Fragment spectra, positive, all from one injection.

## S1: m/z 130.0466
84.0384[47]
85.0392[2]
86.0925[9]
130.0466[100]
Ion formula C3H9NNaO3+; adduct and structure open. This scan alone may not settle the call. RT = 0.4 min

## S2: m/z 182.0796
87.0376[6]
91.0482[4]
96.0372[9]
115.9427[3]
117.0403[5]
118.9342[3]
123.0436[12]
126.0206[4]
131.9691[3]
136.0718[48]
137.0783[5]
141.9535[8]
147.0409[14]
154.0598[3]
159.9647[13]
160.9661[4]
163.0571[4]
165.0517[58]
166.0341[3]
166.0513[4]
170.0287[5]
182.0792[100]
Ion formula C9H12NO3+; adduct and structure open. This scan alone may not settle the call. RT = 0.3 min

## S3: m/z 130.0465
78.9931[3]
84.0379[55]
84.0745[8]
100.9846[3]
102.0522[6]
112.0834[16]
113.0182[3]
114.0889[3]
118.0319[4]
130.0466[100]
Ion formula C3H9NNaO3+; adduct and structure open. This scan alone may not settle the call. RT = 0.3 min

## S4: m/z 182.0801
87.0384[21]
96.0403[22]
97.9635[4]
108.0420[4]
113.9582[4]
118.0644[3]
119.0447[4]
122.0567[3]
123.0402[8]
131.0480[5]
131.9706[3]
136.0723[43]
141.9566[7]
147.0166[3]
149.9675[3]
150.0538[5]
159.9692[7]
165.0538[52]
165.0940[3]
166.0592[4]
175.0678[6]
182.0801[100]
Ion formula C9H12NO3+; adduct and structure open. RT = 0.3 min

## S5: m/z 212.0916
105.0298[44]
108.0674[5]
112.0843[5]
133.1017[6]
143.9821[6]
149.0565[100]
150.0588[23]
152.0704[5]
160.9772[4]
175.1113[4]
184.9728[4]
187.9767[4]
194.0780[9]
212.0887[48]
Tentative composition C10H14NO4+. Much of the strong signal is not assigned to this ion. RT = 0.5 min

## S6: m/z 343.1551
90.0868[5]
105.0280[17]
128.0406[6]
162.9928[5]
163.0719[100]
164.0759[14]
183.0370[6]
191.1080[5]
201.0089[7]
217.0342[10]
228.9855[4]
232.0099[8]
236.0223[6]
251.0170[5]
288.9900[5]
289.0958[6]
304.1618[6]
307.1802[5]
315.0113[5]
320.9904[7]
Tentative composition C20H23O5+. Much of the strong signal is not assigned to this ion. RT = 0.3 min

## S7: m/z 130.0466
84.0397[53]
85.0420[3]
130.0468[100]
Ion formula C3H9NNaO3+; adduct and structure open. This scan alone may not settle the call. RT = 0.3 min

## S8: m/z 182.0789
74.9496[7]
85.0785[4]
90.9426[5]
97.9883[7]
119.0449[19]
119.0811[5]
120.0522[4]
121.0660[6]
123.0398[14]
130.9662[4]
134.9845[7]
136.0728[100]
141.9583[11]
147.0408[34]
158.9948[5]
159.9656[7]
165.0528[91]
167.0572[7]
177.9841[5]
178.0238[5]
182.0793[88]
Ion formula C9H12NO3+; adduct and structure open. This scan alone may not settle the call. RT = 0.4 min

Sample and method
Organism: Homo sapiens
MS platform: maXis
Run details: clinical group: healthy; material: skin
Title: DrugMetabolism
